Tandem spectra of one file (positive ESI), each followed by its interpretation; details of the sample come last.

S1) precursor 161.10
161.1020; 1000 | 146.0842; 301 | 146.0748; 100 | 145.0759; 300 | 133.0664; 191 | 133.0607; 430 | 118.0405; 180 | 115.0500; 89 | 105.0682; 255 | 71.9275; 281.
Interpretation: Reads as inorganic or metal-containing ion. This scan alone may not settle the call. Observed at 19.1 min.

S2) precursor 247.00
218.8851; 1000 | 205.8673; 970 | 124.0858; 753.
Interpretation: Reads as inorganic or metal-containing ion. This scan alone may not settle the call. Observed at 19.1 min.

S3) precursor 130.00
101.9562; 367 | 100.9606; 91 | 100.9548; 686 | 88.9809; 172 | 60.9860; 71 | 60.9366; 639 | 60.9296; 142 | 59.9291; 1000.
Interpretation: Reads as inorganic or metal-containing ion. Observed at 19.2 min.

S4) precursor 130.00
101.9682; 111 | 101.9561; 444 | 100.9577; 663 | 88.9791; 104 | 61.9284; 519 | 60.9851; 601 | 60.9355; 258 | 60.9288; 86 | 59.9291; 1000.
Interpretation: Reads as inorganic or metal-containing ion. Observed at 19.1 min.

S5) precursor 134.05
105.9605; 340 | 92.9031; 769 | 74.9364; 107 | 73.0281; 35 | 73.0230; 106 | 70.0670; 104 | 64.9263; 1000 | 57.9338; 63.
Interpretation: Reads as inorganic or metal-containing ion. Observed at 19.1 min.

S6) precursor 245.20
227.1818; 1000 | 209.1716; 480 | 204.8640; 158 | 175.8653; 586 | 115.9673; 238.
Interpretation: Reads as inorganic or metal-containing ion. This scan alone may not settle the call. Observed at 19.1 min.

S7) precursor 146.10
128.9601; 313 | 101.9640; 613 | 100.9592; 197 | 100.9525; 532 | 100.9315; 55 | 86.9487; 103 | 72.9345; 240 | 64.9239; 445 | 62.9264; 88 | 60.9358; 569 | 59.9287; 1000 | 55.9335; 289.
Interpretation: Reads as inorganic or metal-containing ion. Observed at 19.1 min.

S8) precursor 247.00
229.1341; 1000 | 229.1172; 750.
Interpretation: Reads as inorganic or metal-containing ion. This scan alone may not settle the call. Observed at 19.1 min.

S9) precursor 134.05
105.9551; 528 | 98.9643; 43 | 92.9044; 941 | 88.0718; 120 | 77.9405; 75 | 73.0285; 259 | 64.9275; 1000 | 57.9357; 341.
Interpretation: Reads as inorganic or metal-containing ion. Observed at 19.1 min.

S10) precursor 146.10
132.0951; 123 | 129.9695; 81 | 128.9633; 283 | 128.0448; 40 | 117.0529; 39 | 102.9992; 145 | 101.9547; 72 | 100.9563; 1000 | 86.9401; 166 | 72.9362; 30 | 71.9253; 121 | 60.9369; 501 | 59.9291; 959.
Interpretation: Reads as inorganic or metal-containing ion. Observed at 19.1 min.

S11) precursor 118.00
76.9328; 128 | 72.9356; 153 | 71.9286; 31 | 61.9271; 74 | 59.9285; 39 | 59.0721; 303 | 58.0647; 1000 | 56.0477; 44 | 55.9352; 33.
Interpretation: Reads as inorganic or metal-containing ion. This scan alone may not settle the call. Observed at 19.1 min.

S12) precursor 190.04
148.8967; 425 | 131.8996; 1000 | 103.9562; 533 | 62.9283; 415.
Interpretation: Reads as inorganic or metal-containing ion. Observed at 19.1 min.

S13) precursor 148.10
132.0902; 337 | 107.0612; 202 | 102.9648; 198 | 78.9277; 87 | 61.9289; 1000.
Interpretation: Reads as inorganic or metal-containing ion. This scan alone may not settle the call. Observed at 19.1 min.

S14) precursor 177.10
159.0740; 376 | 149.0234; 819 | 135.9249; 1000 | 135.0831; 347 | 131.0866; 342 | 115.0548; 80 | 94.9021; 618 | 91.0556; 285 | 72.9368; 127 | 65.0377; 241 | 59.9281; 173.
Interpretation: Reads as inorganic or metal-containing ion. This scan alone may not settle the call. Observed at 19.1 min.

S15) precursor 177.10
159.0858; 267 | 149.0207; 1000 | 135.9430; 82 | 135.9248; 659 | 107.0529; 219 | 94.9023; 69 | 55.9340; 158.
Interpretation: Reads as inorganic or metal-containing ion. This scan alone may not settle the call. Observed at 19.1 min.

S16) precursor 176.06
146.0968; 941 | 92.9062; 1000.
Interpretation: Reads as inorganic or metal-containing ion. This scan alone may not settle the call. Observed at 19.1 min.

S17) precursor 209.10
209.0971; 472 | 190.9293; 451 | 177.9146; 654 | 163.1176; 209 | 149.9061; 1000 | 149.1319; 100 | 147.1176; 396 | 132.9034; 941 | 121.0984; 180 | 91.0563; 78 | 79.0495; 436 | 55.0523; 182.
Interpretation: Reads as inorganic or metal-containing ion. This scan alone may not settle the call. Observed at 19.1 min.

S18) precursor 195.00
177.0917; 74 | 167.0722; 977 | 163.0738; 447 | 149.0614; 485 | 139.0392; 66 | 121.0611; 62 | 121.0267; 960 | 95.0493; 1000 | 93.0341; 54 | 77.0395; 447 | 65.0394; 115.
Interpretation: Not annotated. Observed at 19.1 min.

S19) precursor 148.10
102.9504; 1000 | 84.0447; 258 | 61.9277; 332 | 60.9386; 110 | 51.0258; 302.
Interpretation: Reads as inorganic or metal-containing ion. This scan alone may not settle the call. Observed at 19.1 min.

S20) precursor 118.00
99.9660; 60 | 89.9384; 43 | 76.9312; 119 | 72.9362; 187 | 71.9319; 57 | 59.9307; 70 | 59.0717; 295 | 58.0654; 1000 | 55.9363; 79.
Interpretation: Reads as inorganic or metal-containing ion. This scan alone may not settle the call. Observed at 19.1 min.

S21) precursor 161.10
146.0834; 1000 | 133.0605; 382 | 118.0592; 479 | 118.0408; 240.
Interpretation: Reads as inorganic or metal-containing ion. This scan alone may not settle the call. Observed at 19.1 min.

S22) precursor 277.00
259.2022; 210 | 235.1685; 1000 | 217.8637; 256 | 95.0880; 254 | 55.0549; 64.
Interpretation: Reads as inorganic or metal-containing ion. This scan alone may not settle the call. Observed at 19.2 min.

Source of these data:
Source: Mus musculus
Mass spectrometer: ABI Sciex 5600 TripleTOF
Preparation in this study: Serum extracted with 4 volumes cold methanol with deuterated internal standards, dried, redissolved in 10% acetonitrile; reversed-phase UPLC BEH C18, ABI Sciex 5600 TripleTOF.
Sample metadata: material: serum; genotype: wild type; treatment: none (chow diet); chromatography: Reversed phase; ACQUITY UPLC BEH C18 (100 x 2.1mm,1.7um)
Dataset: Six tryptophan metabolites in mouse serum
